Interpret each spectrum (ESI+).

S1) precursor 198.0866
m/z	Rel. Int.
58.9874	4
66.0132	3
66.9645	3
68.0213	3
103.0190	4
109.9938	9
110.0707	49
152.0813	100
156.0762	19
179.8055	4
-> [M+H]+ of C8H11N3O3, probably N-Acetylhistidine, CC(=O)NC(Cc1cnc[nH]1)C(=O)O. It comes off at 7.7 min.
Assigned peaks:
110.0707 = C5H8N3+ histidine immonium
152.0813 = C7H10N3O+ (loss of CH2O2)
156.0762 = C6H10N3O2+ (loss of C2H2O)
Structure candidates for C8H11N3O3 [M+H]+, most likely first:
N-Acetylhistidine, CC(=O)NC(Cc1cnc[nH]1)C(=O)O, p=0.90
other, p=0.10

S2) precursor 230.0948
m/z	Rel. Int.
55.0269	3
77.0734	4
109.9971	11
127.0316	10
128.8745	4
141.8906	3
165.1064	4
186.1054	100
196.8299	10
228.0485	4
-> Losses from the precursor: CO2 to 186.1054. Candidate ion formulas, none certain: C9H16N3O2S+, score 0.17. It comes off at 12.2 min.

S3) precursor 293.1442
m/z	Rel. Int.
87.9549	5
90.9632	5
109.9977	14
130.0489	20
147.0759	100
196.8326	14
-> Ion formula probably C10H21N4O6+. It comes off at 12.6 min.
Assigned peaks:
109.9977 = C3N3O2+
130.0489 = C5H8NO3+
147.0759 = C5H11N2O3+

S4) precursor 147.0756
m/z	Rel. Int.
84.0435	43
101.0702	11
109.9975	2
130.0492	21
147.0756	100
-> [M+H]+ of C5H10N2O3, probably Glutamine, NC(=O)CCC(N)C(=O)O. Likely class: Carboxylic acids and derivatives. It comes off at 12.7 min.
Assigned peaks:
84.0435 = C4H6NO+ (loss of CH5NO2)
101.0702 = C4H9N2O+ (loss of CH2O2)
130.0492 = C5H8NO3+ (loss of NH3)
147.0756 = C5H11N2O3+ (precursor)
Structure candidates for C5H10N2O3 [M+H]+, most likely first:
Glutamine, NC(=O)CCC(N)C(=O)O, p=0.89
other, p=0.11

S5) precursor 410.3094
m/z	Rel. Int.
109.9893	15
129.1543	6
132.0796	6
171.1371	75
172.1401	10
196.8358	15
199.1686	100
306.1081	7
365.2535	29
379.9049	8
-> Candidate ion formulas, none certain: C20H44NO7+, score 0.66. If C20H44NO7+: main product ions: 365.2535 C18H37O7+, 199.1686 C12H23O2+, 171.1371 C10H19O2+. It comes off at 3.3 min.

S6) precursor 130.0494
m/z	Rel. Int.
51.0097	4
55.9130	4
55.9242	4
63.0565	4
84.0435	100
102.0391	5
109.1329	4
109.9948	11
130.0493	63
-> C5H8NO3+; most likely C5H7NO3 as [M+H]+. No structure assigned. It comes off at 8.5 min.
Assigned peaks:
84.0435 = C4H6NO+ (loss of CH2O2)
130.0493 = C5H8NO3+ (precursor)
Structure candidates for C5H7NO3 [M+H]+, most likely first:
(3-methyl-4-oxoazetidin-2-yl) formate, CC1C(=O)NC1OC=O, p=0.10
Pyroglutamic acid, O=C1CCC(C(=O)O)N1, p=0.05
4-Oxoproline, O=C1CNC(C(=O)O)C1, p=0.03
other, p=0.82

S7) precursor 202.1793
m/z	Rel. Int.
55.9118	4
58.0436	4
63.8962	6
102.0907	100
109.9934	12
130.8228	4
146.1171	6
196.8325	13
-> [M+H]+ of C11H23NO2, probably 4-Hydroxy-1-(2-hydroxyethyl)-2,2,6,6-tetramethylpiperidine, CC1(C)CC(O)CC(C)(C)N1CCO. It comes off at 6.6 min.
Assigned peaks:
102.0907 = C5H12NO+
146.1171 = C7H16NO2+ (loss of C4H8)
Structure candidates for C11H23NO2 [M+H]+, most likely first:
4-Hydroxy-1-(2-hydroxyethyl)-2,2,6,6-tetramethylpiperidine, CC1(C)CC(O)CC(C)(C)N1CCO, p=0.71
other, p=0.29

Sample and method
Organism: Schizosaccharomyces pombe
Acquired on: LTQ Orbitrap Classic (Thermo Scientific)
Material: cell extract
Project: MetaboLights MTBLS316 - GNPS Specific biomarkers for stochastic division patterns and starvation-induced quiescence under limited glucose levels in fission yeast
Keywords: Schizosaccharomyces pombe
Repository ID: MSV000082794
